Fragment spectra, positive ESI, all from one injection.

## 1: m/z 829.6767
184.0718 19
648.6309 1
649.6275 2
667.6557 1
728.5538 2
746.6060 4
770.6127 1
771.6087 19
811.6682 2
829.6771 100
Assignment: C47H94N2O7P+; most likely C47H93N2O7P as [M+H]+. No structure assigned. Confidence 0.73. Observed at 7.2 min.
Peaks: m/z 184.0718 C5H15NO4P+; m/z 649.6275 C46H81O+; m/z 667.6557 C43H87O4+; m/z 728.5538 C41H79NO7P+; m/z 746.6060 C42H85NO7P+; m/z 811.6682 C47H92N2O6P+; m/z 829.6771 C47H94N2O7P+ (precursor)

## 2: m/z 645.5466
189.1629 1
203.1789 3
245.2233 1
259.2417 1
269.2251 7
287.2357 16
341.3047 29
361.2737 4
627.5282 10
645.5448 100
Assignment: Best ion formula, uncertain: C41H73O5+. Observed at 8.1 min.
Peaks: m/z 189.1629 C14H21+; m/z 203.1789 C15H23+; m/z 259.2417 C19H31+; m/z 269.2251 C20H29+; m/z 287.2357 C20H31O+; m/z 341.3047 C21H41O3+; m/z 361.2737 C23H37O3+; m/z 645.5448 C41H73O5+ (precursor)

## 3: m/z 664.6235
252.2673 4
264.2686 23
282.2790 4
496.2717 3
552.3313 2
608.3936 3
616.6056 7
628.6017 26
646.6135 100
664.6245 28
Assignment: Tentatively the lipid Cer 42:2;O3 (C42H81NO4, [M+H]+). Confidence 0.63. Observed at 7.8 min.
Peaks: m/z 252.2673 C17H34N+; m/z 264.2686 C18H34N+; m/z 628.6017 C42H78NO2+; m/z 646.6135 C42H80NO3+; m/z 664.6245 C42H82NO4+ (precursor)

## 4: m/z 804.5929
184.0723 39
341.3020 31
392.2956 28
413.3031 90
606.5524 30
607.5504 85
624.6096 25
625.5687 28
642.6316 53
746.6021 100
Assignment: Best ion formula, uncertain: C47H83NO7P+. Confidence 0.80. Observed at 7.7 min.
Peaks: m/z 184.0723 C5H15NO4P+; m/z 341.3020 C21H41O3+; m/z 392.2956 C27H38NO+; m/z 624.6096 C43H78NO+; m/z 642.6316 C44H82O2+•

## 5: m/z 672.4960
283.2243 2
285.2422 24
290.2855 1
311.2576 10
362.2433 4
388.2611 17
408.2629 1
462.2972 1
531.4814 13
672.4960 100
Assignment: Tentatively the lipid PE O-32:3 (C37H70NO7P, [M+H]+). Confidence 0.66. Observed at 6.1 min.
Peaks: m/z 283.2243 C17H31O3+; m/z 285.2422 C17H33O3+; m/z 311.2576 C19H35O3+; m/z 362.2433 C18H37NO4P+; m/z 388.2611 C20H39NO4P+; m/z 462.2972 C23H45NO6P+; m/z 672.4960 C37H71NO7P+ (precursor)

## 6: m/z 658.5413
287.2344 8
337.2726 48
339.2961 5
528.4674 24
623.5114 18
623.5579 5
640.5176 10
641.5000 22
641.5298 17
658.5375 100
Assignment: Best ion formula, uncertain: C41H72NO5+. Observed at 7.3 min.

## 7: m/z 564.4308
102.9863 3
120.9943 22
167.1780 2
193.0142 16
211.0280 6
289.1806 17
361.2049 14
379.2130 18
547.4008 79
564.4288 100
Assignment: Tentatively Propanoic acid, 3,3'-sulfonylbis-, didodecyl ester, CCCCCCCCCCCCOC(=O)CCS(=O)(=O)CCC(=O)OCCCCCCCCCCCC or a related isomer (C30H58O6S, [M+NH4]+). Confidence 0.61. Observed at 5.9 min.
Chance of each structure for C30H58O6S [M+NH4]+: 61% Propanoic acid, 3,3'-sulfonylbis-, didodecyl ester, CCCCCCCCCCCCOC(=O)CCS(=O)(=O)CCC(=O)OCCCCCCCCCCCC; 39% something else
Peaks: m/z 120.9943 C3H5O3S+; m/z 379.2130 C18H35O6S+; m/z 547.4008 C30H59O6S+; m/z 564.4288 C30H62NO6S+ (precursor)

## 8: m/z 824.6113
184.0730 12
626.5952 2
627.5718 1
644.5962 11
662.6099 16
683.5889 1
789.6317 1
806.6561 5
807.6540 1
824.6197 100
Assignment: C47H87NO8P+; most likely C47H86NO8P as [M+H]+. No structure assigned. Confidence 0.86. Observed at 7.2 min.
Peaks: m/z 184.0730 C5H15NO4P+; m/z 644.5962 C42H78NO3+; m/z 824.6197 C47H87NO8P+ (precursor)

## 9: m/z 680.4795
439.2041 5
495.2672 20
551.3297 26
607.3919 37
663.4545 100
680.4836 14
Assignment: [M+NH4]+ of C42H63O4P; best candidate, uncertain: Tris(2,4-di-tert-butylphenyl)phosphate, CC(C)(C)c1ccc(OP(=O)(Oc2ccc(C(C)(C)C)cc2C(C)(C)C)Oc2ccc(C(C)(C)C)cc2C(C)(C)C)c(C(C)(C)C)c1. Likely class: Organic phosphoric acids and derivatives. Confidence 0.61. Observed at 7.6 min.
Chance of each structure for C42H63O4P [M+NH4]+: 61% Tris(2,4-di-tert-butylphenyl)phosphate, CC(C)(C)c1ccc(OP(=O)(Oc2ccc(C(C)(C)C)cc2C(C)(C)C)Oc2ccc(C(C)(C)C)cc2C(C)(C)C)c(C(C)(C)C)c1; 4% tris(3,5-ditert-butylphenyl) phosphate, CC(C)(C)c1cc(OP(=O)(Oc2cc(C(C)(C)C)cc(C(C)(C)C)c2)Oc2cc(C(C)(C)C)cc(C(C)(C)C)c2)cc(C(C)(C)C)c1; 35% something else
Peaks: m/z 439.2041 C26H32O4P+; m/z 495.2672 C30H40O4P+; m/z 551.3297 C34H48O4P+; m/z 607.3919 C38H56O4P+; m/z 663.4545 C42H64O4P+; m/z 680.4836 C42H67NO4P+ (precursor)

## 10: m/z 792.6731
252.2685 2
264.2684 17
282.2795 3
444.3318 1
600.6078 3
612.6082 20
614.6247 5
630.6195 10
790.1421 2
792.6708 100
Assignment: Tentatively the lipid HexCer 42:2;O2 (C48H91NO8, [M+H-H2O]+). Confidence 0.60. Observed at 7.9 min.
Peaks: m/z 252.2685 C17H34N+; m/z 264.2684 C18H34N+; m/z 282.2795 C18H36NO+; m/z 444.3318 C24H46NO6+; m/z 600.6078 C41H78NO+; m/z 612.6082 C42H78NO+; m/z 614.6247 C42H80NO+; m/z 630.6195 C42H80NO2+; m/z 792.6708 C48H90NO7+ (precursor)

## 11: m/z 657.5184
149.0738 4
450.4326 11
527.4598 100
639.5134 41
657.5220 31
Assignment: Ranked ion formulas (unconfirmed): C38H74O6P+ 0.08. Observed at 7.2 min.

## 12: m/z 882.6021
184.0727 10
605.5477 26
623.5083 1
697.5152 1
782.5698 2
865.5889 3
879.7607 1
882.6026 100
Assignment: Best ion formula, uncertain: C45H89NO13P+. A better scan would help confirm this. Confidence 0.77. Observed at 6.3 min.
Peaks: m/z 184.0727 C5H15NO4P+; m/z 605.5477 C39H73O4+; m/z 782.5698 C44H81NO8P+; m/z 882.6026 C45H89NO13P+ (precursor)

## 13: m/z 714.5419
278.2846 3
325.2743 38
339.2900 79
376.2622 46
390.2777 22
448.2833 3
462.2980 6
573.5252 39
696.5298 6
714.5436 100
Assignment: Best ion formula, uncertain: C40H77NO7P+. Observed at 7.0 min.
Peaks: m/z 325.2743 C20H37O3+; m/z 339.2900 C21H39O3+; m/z 462.2980 C23H45NO6P+; m/z 573.5252 C38H69O3+; m/z 696.5298 C40H75NO6P+; m/z 714.5436 C40H77NO7P+ (precursor)

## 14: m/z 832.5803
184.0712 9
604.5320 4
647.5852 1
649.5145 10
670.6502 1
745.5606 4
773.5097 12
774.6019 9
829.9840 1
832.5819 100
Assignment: C46H84NNaO8P+; most likely C46H84NO8P as [M+Na]+. No structure assigned. Likely class: Glycerophospholipids. A better scan would help confirm this. Confidence 0.73. Observed at 7.1 min.
Peaks: m/z 670.6502 C45H84NO2+; m/z 773.5097 C43H75NaO8P+; m/z 832.5819 C46H84NNaO8P+ (precursor)

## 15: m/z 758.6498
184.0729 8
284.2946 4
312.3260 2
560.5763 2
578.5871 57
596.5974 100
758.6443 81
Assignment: Likely the lipid HexCer 38:0;O2 (C44H87NO8, [M+H]+). Confidence 0.85. Observed at 7.6 min.
Peaks: m/z 578.5871 C38H76NO2+; m/z 596.5974 C38H78NO3+; m/z 758.6443 C44H88NO8+ (precursor)

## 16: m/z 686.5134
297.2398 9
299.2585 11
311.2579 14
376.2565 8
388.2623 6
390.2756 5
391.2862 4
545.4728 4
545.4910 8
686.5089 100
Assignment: The ion is C38H73NO7P+. Likely class: Glycerophospholipids. A better scan would help confirm this. Confidence 0.90. Observed at 6.5 min.
Peaks: m/z 297.2398 C18H33O3+; m/z 299.2585 C18H35O3+; m/z 311.2579 C19H35O3+; m/z 388.2623 C20H39NO4P+; m/z 390.2756 C20H41NO4P+; m/z 545.4910 C36H65O3+; m/z 686.5089 C38H73NO7P+ (precursor)

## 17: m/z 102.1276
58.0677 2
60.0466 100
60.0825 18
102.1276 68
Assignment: Best ion formula, uncertain: C6H16N+. Some main peaks are unassigned, so the spectrum may be mixed. Observed at 8.2 min.

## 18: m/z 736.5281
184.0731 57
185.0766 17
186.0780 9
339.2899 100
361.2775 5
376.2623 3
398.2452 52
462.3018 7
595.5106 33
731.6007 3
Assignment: Best ion formula, uncertain: C42H75NO7P+. Likely class: Glycerophospholipids. Confidence 0.78. Observed at 6.6 min.
Peaks: m/z 184.0731 C5H15NO4P+; m/z 339.2899 C21H39O3+; m/z 595.5106 C40H67O3+

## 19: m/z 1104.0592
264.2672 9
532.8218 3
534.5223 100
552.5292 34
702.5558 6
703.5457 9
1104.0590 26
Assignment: Best ion formula, uncertain: C70H139N2O6+. Some main peaks are unassigned, so the spectrum may be mixed. Observed at 7.2 min.

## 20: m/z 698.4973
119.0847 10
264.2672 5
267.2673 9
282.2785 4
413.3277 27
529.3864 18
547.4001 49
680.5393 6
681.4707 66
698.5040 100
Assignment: Neutral losses: NH3 to 681.4707. Small ions: 119.0847 C9H11+. Ranked ion formulas (unconfirmed): C37H68N3O9+ 0.28; C40H69NNaO7+ 0.17. Observed at 5.9 min.

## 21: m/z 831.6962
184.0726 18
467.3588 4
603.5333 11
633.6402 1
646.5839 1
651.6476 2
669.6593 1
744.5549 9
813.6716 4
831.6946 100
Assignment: Best ion formula, uncertain: C47H96N2O7P+. Confidence 0.63. Observed at 7.0 min.
Peaks: m/z 184.0726 C5H15NO4P+; m/z 467.3588 C23H52N2O5P+; m/z 831.6946 C47H96N2O7P+ (precursor)

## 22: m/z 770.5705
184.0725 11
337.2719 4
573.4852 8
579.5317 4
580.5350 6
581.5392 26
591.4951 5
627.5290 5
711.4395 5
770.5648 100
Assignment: Best ion formula, uncertain: C43H81NO8P+. Observed at 6.3 min.
Peaks: m/z 184.0725 C5H15NO4P+; m/z 337.2719 C21H37O3+; m/z 573.4852 C37H65O4+; m/z 579.5317 C37H71O4+; m/z 591.4951 C37H67O5+; m/z 770.5648 C43H81NO8P+ (precursor)

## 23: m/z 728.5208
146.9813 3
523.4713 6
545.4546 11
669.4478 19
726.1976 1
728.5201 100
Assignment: C38H76NNaO8P+; most likely C38H76NO8P as [M+Na]+. No structure assigned. Likely class: Glycerophospholipids. Confidence 0.75. Observed at 6.1 min.
Peaks: m/z 146.9813 C2H5NaO4P+; m/z 669.4478 C35H67NaO8P+; m/z 728.5201 C38H76NNaO8P+ (precursor)

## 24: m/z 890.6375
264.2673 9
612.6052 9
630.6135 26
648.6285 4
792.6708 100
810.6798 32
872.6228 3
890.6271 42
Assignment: Tentatively the lipid SHexCer 42:2;O2 (C48H91NO11S, [M+H]+). Confidence 0.64. Observed at 6.8 min.
Peaks: m/z 264.2673 C18H34N+; m/z 612.6052 C42H78NO+; m/z 630.6135 C42H80NO2+; m/z 792.6708 C48H90NO7+; m/z 810.6798 C48H92NO8+; m/z 890.6271 C48H92NO11S+ (precursor)

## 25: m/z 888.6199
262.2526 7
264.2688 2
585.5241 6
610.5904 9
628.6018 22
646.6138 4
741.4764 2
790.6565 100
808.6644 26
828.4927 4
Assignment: Tentatively the lipid SHexCer 42:3;O2 (C48H89NO11S, [M+H]+). Confidence 0.99. Observed at 6.4 min.
Peaks: m/z 262.2526 C18H32N+; m/z 790.6565 C48H88NO7+; m/z 808.6644 C48H90NO8+

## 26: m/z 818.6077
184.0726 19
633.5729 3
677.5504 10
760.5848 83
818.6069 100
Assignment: Best ion formula, uncertain: C48H85NO7P+. Observed at 6.8 min.

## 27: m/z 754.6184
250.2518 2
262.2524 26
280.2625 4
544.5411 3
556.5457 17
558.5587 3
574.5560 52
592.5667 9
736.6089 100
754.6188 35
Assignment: Tentatively the lipid HexCer 38:2;O2 (C44H83NO8, [M+H]+). Confidence 0.65. Observed at 7.0 min.
Peaks: m/z 262.2524 C18H32N+; m/z 556.5457 C38H70NO+; m/z 574.5560 C38H72NO2+; m/z 592.5667 C38H74NO3+; m/z 736.6089 C44H82NO7+; m/z 754.6188 C44H84NO8+ (precursor)

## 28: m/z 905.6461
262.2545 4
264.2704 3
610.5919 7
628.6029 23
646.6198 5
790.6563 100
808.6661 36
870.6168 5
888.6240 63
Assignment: Tentatively the lipid SHexCer 42:3;O2 (C48H89NO11S, [M+NH4]+). Confidence 0.54. Observed at 6.4 min.
Peaks: m/z 790.6563 C45H92NO7S+; m/z 808.6661 C48H90NO8+; m/z 888.6240 C48H90NO11S+

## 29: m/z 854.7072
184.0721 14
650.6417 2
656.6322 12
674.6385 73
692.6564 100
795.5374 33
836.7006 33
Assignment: C50H96NO9+; most likely C50H95NO9 as [M+H]+. No structure assigned. Likely class: Sphingolipids. A better scan would help confirm this. Confidence 0.89. Observed at 8.1 min.
Peaks: m/z 184.0721 C9H12O4+•; m/z 656.6322 C44H82NO2+; m/z 674.6385 C44H84NO3+; m/z 692.6564 C44H86NO4+; m/z 836.7006 C50H94NO8+

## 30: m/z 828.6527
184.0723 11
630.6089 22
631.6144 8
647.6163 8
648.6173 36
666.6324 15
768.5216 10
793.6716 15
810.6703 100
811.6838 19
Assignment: Best ion formula, uncertain: C47H91NO8P+. A better scan would help confirm this. Observed at 7.9 min.

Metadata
Source: Mus musculus
Run details: treatment: control diet; time: 24 weeks of age; strain: C57BL/6; material: sciatic nerve
Project: Metabolomics Workbench ST000676 - GNPS - Effect of high fat diet and streptozotocin treatment on neuropathy
